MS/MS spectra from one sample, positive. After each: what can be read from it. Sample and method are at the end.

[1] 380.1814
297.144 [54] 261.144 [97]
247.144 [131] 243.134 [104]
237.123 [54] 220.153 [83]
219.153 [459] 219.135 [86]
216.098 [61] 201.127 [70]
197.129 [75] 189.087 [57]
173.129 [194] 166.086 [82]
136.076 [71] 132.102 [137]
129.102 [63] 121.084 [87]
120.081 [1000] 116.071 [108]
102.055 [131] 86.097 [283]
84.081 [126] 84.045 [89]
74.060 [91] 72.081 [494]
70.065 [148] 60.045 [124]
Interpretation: [M+H]+ of C18H25N3O6; a weak lead is Val-Phe-Asp, CC(C)C(N)C(=O)NC(Cc1ccccc1)C(=O)NC(CC(=O)O)C(=O)O or something close to it. Likely class: Polypeptides. Elutes at 73 s.
Assigned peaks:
- m/z 60.045 C2H6NO+
- m/z 70.065 C4H8N+
- m/z 72.081 C4H10N+
- m/z 74.060 C3H8NO+
- m/z 84.045 C4H6NO+
- m/z 84.081 C5H10N+
- m/z 86.097 C5H12N+
- m/z 102.055 C4H8NO2+
- m/z 116.071 C5H10NO2+
- m/z 120.081 C8H10N+
- m/z 129.102 C6H13N2O+
- m/z 132.102 C6H14NO2+
- m/z 136.076 C8H10NO+
- m/z 166.086 C9H12NO2+
- m/z 173.129 C8H17N2O2+
- m/z 189.087 C7H13N2O4+
- m/z 197.129 C10H17N2O2+
- m/z 201.127 C14H17O+
- m/z 216.098 C8H14N3O4+
- m/z 219.135 C9H19N2O4+
- m/z 237.123 C12H17N2O3+
- m/z 243.134 C11H19N2O4+
- m/z 247.144 C14H19N2O2+
- m/z 261.144 C11H21N2O5+
- m/z 297.144 C14H21N2O5+ loss of C4H5NO
Ranked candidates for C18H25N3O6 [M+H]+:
- Val-Phe-Asp, CC(C)C(N)C(=O)NC(Cc1ccccc1)C(=O)NC(CC(=O)O)C(=O)O 69%
- none of these 31%

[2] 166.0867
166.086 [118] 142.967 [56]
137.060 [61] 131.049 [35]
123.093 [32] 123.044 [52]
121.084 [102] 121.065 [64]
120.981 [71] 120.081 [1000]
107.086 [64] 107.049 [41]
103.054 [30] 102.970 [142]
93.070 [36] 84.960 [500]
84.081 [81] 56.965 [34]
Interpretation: Likely Phenylalanine, NC(Cc1ccccc1)C(=O)O (C9H11NO2, [M+H]+). Elutes at 76 s.
Assigned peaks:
- m/z 84.081 C5H10N+ loss of C4H2O2
- m/z 107.049 C7H7O+ loss of C2H5NO
- m/z 107.086 C8H11+ loss of CHNO2
- m/z 120.081 C8H10N+ phenylalanine immonium
- m/z 121.065 C8H9O+ loss of CH3NO
- m/z 123.044 C7H7O2+ loss of C2H5N
- m/z 137.060 C8H9O2+ loss of CH3N
- m/z 166.086 C9H12NO2+ (precursor)
Ranked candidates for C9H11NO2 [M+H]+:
- Phenylalanine, NC(Cc1ccccc1)C(=O)O 81%
- none of these 19%

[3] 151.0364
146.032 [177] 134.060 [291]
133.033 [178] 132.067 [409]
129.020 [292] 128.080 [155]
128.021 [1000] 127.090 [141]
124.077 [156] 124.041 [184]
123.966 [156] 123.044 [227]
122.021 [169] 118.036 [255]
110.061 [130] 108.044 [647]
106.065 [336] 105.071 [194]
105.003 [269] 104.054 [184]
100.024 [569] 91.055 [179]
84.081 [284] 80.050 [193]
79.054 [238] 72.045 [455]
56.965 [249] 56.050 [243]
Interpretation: Low-mass fragments fit 79.054 C6H7+, 72.045 C3H6NO+. No formula scored well. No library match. Elutes at 76 s.

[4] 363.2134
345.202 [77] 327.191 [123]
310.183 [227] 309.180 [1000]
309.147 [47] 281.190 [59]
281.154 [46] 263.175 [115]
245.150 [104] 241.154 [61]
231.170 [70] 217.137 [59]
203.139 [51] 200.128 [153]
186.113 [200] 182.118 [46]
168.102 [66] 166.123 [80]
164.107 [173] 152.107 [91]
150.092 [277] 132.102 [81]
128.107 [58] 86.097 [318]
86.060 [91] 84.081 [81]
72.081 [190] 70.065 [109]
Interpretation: C16H31N2O7+; most likely C16H30N2O7 as [M+H]+. No structure assigned. Elutes at 77 s.
Assigned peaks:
- m/z 70.065 C4H8N+
- m/z 72.081 C4H10N+
- m/z 84.081 C5H10N+
- m/z 86.060 C4H8NO+
- m/z 86.097 C5H12N+
- m/z 128.107 C7H14NO+
- m/z 132.102 C6H14NO2+
- m/z 150.092 C9H12NO+
- m/z 152.107 C9H14NO+
- m/z 164.107 C10H14NO+
- m/z 166.123 C10H16NO+
- m/z 168.102 C9H14NO2+
- m/z 182.118 C10H16NO2+
- m/z 186.113 C9H16NO3+
- m/z 200.128 C10H18NO3+
- m/z 203.139 C9H19N2O3+
- m/z 231.170 C11H23N2O3+
- m/z 241.154 C12H21N2O3+
- m/z 245.150 C11H21N2O4+
- m/z 263.175 C15H23N2O2+
- m/z 309.180 C16H25N2O4+ loss of 3 H2O
- m/z 327.191 C16H27N2O5+ loss of 2 H2O
- m/z 345.202 C16H29N2O6+ loss of H2O

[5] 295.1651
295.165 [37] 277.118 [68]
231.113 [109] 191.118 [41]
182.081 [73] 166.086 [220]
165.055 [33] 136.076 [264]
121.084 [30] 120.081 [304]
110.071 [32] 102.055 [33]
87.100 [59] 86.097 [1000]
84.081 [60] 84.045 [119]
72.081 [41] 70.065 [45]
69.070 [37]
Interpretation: Likely H-Leu-Tyr-OH, CC(C)CC(N)C(=O)NC(Cc1ccc(O)cc1)C(=O)O or a close isomer (C15H22N2O4, [M+H]+). Likely class: Carboxylic acids and derivatives. Elutes at 78 s.
Assigned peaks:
- m/z 70.065 C4H8N+
- m/z 72.081 C4H10N+
- m/z 84.045 C4H6NO+
- m/z 84.081 C5H10N+
- m/z 86.097 C5H12N+
- m/z 120.081 C8H10N+
- m/z 136.076 C8H10NO+
- m/z 166.086 C9H12NO2+
- m/z 182.081 C9H12NO3+
- m/z 191.118 C11H15N2O+
- m/z 231.113 C13H15N2O2+ loss of C2H8O2
- m/z 295.165 C15H23N2O4+ (precursor)
Ranked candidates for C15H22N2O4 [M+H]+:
- Ile-Tyr, CCC(C)C(N)C(=O)NC(Cc1ccc(O)cc1)C(=O)O 27%
- H-Leu-Tyr-OH, CC(C)CC(N)C(=O)NC(Cc1ccc(O)cc1)C(=O)O 11%
- none of these 62%

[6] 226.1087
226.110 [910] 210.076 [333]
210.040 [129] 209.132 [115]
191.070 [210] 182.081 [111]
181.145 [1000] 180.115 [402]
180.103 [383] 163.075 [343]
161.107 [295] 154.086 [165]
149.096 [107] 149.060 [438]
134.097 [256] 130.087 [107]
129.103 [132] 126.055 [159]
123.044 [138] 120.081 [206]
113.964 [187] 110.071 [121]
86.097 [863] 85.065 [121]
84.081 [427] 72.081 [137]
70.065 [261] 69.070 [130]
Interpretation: Ion formula C11H16NO4+; adduct and structure open. A better scan would help confirm this. Elutes at 78 s.
Assigned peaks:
- m/z 69.070 C5H9+
- m/z 70.065 C4H8N+
- m/z 72.081 C4H10N+
- m/z 84.081 C5H10N+
- m/z 85.065 C5H9O+
- m/z 86.097 C5H12N+
- m/z 120.081 C8H10N+
- m/z 123.044 C7H7O2+
- m/z 126.055 C6H8NO2+
- m/z 130.087 C6H12NO2+ loss of C5H4O2
- m/z 134.097 C9H12N+ loss of C2H4O4
- m/z 149.060 C9H9O2+ loss of C2H7NO2
- m/z 149.096 C10H13O+ loss of CH3NO3
- m/z 154.086 C8H12NO2+ loss of C3H4O2
- m/z 163.075 C10H11O2+ loss of CH5NO2
- m/z 180.103 C10H14NO2+ loss of CH2O2
- m/z 182.081 C9H12NO3+ loss of C2H4O
- m/z 191.070 C11H11O3+ loss of H2O + NH3
- m/z 210.076 C10H12NO4+ loss of CH4
- m/z 226.110 C11H16NO4+ (precursor)

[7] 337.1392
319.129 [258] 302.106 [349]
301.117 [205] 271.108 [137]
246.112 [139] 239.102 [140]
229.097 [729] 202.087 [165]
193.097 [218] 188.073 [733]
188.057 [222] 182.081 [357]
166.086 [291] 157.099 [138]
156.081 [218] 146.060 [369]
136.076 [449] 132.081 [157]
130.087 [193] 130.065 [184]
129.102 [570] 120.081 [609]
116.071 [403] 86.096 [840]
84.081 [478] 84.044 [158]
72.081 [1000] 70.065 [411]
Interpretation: C16H21N2O6+; most likely C16H20N2O6 as [M+H]+. No structure assigned. Likely class: Carboxylic acids and derivatives. A better scan would help confirm this. Elutes at 78 s.
Assigned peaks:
- m/z 70.065 C4H8N+
- m/z 72.081 C4H10N+
- m/z 84.044 C4H6NO+
- m/z 84.081 C5H10N+
- m/z 86.096 C5H12N+
- m/z 116.071 C5H10NO2+
- m/z 120.081 C8H10N+
- m/z 129.102 C6H13N2O+
- m/z 130.065 C9H8N+
- m/z 130.087 C6H12NO2+
- m/z 132.081 C9H10N+
- m/z 136.076 C8H10NO+
- m/z 146.060 C9H8NO+
- m/z 156.081 C11H10N+
- m/z 166.086 C9H12NO2+
- m/z 182.081 C9H12NO3+
- m/z 188.057 C7H10NO5+
- m/z 193.097 C10H13N2O2+
- m/z 202.087 C12H12NO2+
- m/z 229.097 C13H13N2O2+
- m/z 239.102 C11H15N2O4+ loss of C5H6O2
- m/z 246.112 C14H16NO3+ loss of C2H5NO3
- m/z 271.108 C15H15N2O3+ loss of CH6O3
- m/z 301.117 C16H17N2O4+ loss of 2 H2O
- m/z 319.129 C16H19N2O5+ loss of H2O

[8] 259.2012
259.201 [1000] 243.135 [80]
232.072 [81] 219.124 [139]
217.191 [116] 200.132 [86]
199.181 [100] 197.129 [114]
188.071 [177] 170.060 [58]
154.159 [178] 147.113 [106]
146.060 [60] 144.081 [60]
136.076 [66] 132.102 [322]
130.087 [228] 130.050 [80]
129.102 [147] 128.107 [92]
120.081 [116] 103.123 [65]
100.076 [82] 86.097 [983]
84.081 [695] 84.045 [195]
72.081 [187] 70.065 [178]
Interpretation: C13H27N2O3+; most likely C13H26N2O3 as [M+H]+. No structure assigned. Elutes at 78 s.
Assigned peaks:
- m/z 70.065 C4H8N+
- m/z 72.081 C4H10N+
- m/z 84.045 C4H6NO+
- m/z 84.081 C5H10N+
- m/z 86.097 C5H12N+
- m/z 100.076 C5H10NO+
- m/z 103.123 C5H15N2+
- m/z 120.081 C8H10N+
- m/z 128.107 C7H14NO+
- m/z 129.102 C6H13N2O+
- m/z 130.050 C5H8NO3+
- m/z 130.087 C6H12NO2+
- m/z 132.102 C6H14NO2+
- m/z 136.076 C8H10NO+
- m/z 147.113 C6H15N2O2+
- m/z 154.159 C10H20N+
- m/z 197.129 C10H17N2O2+ loss of C3H10O
- m/z 199.181 C11H23N2O+ loss of C2H4O2
- m/z 217.191 C11H25N2O2+ loss of C2H2O
- m/z 259.201 C13H27N2O3+ (precursor)

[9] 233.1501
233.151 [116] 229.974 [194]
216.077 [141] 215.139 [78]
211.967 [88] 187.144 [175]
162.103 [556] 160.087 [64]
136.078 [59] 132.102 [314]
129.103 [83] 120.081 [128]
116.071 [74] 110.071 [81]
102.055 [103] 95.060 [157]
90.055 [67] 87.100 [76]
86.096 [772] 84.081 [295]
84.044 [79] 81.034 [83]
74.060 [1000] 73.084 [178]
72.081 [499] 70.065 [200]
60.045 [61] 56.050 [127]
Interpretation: C10H21N2O4+; most likely C10H20N2O4 as [M+H]+. No structure assigned. Elutes at 79 s.
Assigned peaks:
- m/z 56.050 C3H6N+
- m/z 60.045 C2H6NO+
- m/z 70.065 C4H8N+
- m/z 72.081 C4H10N+
- m/z 74.060 C3H8NO+
- m/z 81.034 C5H5O+
- m/z 84.044 C4H6NO+
- m/z 84.081 C5H10N+
- m/z 86.096 C5H12N+
- m/z 90.055 C3H8NO2+
- m/z 95.060 C5H7N2+
- m/z 102.055 C4H8NO2+
- m/z 116.071 C5H10NO2+
- m/z 120.081 C8H10N+
- m/z 129.103 C6H13N2O+
- m/z 132.102 C6H14NO2+
- m/z 187.144 C9H19N2O2+ loss of CH2O2
- m/z 215.139 C10H19N2O3+ loss of H2O
- m/z 233.151 C10H21N2O4+ (precursor)
Ranked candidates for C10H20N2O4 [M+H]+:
- Threonylleucine, CC(C)CC(NC(=O)C(N)C(C)O)C(=O)O 7%
- Thr-Ile, CCC(C)C(NC(=O)C(N)C(C)O)C(=O)O 6%
- none of these 87%

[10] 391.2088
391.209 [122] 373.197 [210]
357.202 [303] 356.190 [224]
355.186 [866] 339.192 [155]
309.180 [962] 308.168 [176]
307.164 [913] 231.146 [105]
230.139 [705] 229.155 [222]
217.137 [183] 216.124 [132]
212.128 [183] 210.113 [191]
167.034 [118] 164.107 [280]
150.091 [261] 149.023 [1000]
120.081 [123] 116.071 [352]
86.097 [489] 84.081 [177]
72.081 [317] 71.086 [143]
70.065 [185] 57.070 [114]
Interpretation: C17H31N2O8+; most likely C17H30N2O8 as [M+H]+. No structure assigned. A better scan would help confirm this. Elutes at 80 s.
Assigned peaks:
- m/z 57.070 C4H9+
- m/z 70.065 C4H8N+
- m/z 71.086 C5H11+
- m/z 72.081 C4H10N+
- m/z 84.081 C5H10N+
- m/z 86.097 C5H12N+
- m/z 116.071 C5H10NO2+
- m/z 120.081 C8H10N+
- m/z 149.023 C8H5O3+
- m/z 150.091 C9H12NO+
- m/z 164.107 C10H14NO+
- m/z 167.034 C8H7O4+
- m/z 210.113 C11H16NO3+
- m/z 212.128 C11H18NO3+
- m/z 216.124 C10H18NO4+
- m/z 229.155 C11H21N2O3+
- m/z 230.139 C11H20NO4+
- m/z 307.164 C16H23N2O4+ loss of CH8O4
- m/z 309.180 C16H25N2O4+ loss of CH6O4
- m/z 355.186 C17H27N2O6+ loss of 2 H2O
- m/z 373.197 C17H29N2O7+ loss of H2O
- m/z 391.209 C17H31N2O8+ (precursor)

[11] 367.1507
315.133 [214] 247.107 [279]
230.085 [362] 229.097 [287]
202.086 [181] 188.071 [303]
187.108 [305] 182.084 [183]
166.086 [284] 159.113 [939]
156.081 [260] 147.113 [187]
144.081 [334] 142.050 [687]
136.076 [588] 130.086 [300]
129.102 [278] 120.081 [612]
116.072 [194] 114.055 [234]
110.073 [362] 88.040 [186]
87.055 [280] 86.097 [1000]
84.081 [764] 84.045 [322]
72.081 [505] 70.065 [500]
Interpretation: Best ion formula, uncertain: C17H23N2O7+. A better scan would help confirm this. Elutes at 80 s.
Assigned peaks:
- m/z 70.065 C4H8N+
- m/z 72.081 C4H10N+
- m/z 84.045 C4H6NO+
- m/z 84.081 C5H10N+
- m/z 86.097 C5H12N+
- m/z 87.055 C3H7N2O+
- m/z 88.040 C3H6NO2+
- m/z 114.055 C5H8NO2+
- m/z 116.072 C5H10NO2+
- m/z 120.081 C8H10N+
- m/z 129.102 C6H13N2O+
- m/z 130.086 C6H12NO2+
- m/z 136.076 C8H10NO+
- m/z 142.050 C6H8NO3+
- m/z 144.081 C10H10N+
- m/z 147.113 C6H15N2O2+
- m/z 156.081 C11H10N+
- m/z 159.113 C7H15N2O2+
- m/z 166.086 C9H12NO2+
- m/z 187.108 C8H15N2O3+
- m/z 188.071 C11H10NO2+
- m/z 202.086 C12H12NO2+
- m/z 229.097 C13H13N2O2+
- m/z 247.107 C13H15N2O3+

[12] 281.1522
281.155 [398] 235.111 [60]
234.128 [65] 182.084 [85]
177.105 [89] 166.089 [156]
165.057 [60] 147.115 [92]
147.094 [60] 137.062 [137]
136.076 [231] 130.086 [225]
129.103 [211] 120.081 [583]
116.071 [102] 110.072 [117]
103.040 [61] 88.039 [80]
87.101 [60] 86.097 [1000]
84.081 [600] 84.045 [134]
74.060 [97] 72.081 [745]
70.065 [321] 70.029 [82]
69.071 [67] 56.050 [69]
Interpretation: Best ion formula, uncertain: C14H21N2O4+. A better scan would help confirm this. Elutes at 81 s.
Assigned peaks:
- m/z 56.050 C3H6N+
- m/z 69.071 C5H9+
- m/z 70.029 C3H4NO+
- m/z 70.065 C4H8N+
- m/z 72.081 C4H10N+
- m/z 74.060 C3H8NO+
- m/z 84.045 C4H6NO+
- m/z 84.081 C5H10N+
- m/z 86.097 C5H12N+
- m/z 88.039 C3H6NO2+
- m/z 103.040 C4H7O3+
- m/z 116.071 C5H10NO2+
- m/z 120.081 C8H10N+
- m/z 129.103 C6H13N2O+
- m/z 130.086 C6H12NO2+
- m/z 136.076 C8H10NO+

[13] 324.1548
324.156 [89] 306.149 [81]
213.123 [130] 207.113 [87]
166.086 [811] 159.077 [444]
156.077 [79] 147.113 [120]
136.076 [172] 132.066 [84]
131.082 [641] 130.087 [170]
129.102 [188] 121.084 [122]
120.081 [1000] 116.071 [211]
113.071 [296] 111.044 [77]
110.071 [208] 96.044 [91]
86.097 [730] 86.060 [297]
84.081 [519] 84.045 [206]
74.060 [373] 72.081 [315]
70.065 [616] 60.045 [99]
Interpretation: [M+H]+ of C15H21N3O5; a weak lead is Gly-Thr-Phe, CC(O)C(NC(=O)CN)C(=O)NC(Cc1ccccc1)C(=O)O or something close to it. Elutes at 82 s.
Assigned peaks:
- m/z 60.045 C2H6NO+
- m/z 70.065 C4H8N+
- m/z 72.081 C4H10N+
- m/z 74.060 C3H8NO+
- m/z 84.045 C4H6NO+
- m/z 84.081 C5H10N+
- m/z 86.060 C4H8NO+
- m/z 86.097 C5H12N+
- m/z 96.044 C5H6NO+
- m/z 110.071 C5H8N3+
- m/z 111.044 C6H7O2+
- m/z 113.071 C5H9N2O+
- m/z 116.071 C5H10NO2+
- m/z 120.081 C8H10N+
- m/z 129.102 C6H13N2O+
- m/z 130.087 C6H12NO2+
- m/z 131.082 C5H11N2O2+
- m/z 132.066 C5H10NO3+
- m/z 136.076 C8H10NO+
- m/z 147.113 C6H15N2O2+
- m/z 156.077 C6H10N3O2+
- m/z 159.077 C6H11N2O3+
- m/z 166.086 C9H12NO2+
- m/z 207.113 C11H15N2O2+
- m/z 213.123 C10H17N2O3+
- m/z 324.156 C15H22N3O5+ (precursor)
Ranked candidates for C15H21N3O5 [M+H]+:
- Gly-Thr-Phe, CC(O)C(NC(=O)CN)C(=O)NC(Cc1ccccc1)C(=O)O 62%
- Thr-Gly-Phe, CC(O)C(N)C(=O)NCC(=O)NC(Cc1ccccc1)C(=O)O 5%
- none of these 33%

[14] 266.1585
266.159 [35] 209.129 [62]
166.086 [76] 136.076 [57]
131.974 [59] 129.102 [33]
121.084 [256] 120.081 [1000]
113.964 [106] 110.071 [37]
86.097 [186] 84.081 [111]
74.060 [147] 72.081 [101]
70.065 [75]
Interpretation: [M+H]+ of C14H20N2O3; a weak lead is Phenylalanylvaline, CC(C)C(NC(=O)C(N)Cc1ccccc1)C(=O)O or something close to it. What was isolated is the M+1 isotope of that ion. Elutes at 83 s.

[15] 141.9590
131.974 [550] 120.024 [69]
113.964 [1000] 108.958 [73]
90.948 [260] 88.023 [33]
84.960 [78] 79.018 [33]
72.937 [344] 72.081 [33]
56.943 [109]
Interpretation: Reads as inorganic or metal-containing ion. Elutes at 86 s.

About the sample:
Organism: Mus musculus
Acquired on: Q-Exactive
Preparation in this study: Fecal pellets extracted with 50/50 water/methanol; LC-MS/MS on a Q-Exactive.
Dose: 8 weeks
Extract: 50/50 water/methanol
Time: collection 1
Latitude and longitude as deposited: 32.84 N, 117.26 W
Treatment: intermittent hypoxia (IHH)
Genotype: LDLR knockout
Material: feces
Cage: 2
Medium: high-fat diet
Setting: In chamber
Dataset: Mouse Fecal Metabolites
Keywords: Mouse, Fecal, Feces
Repository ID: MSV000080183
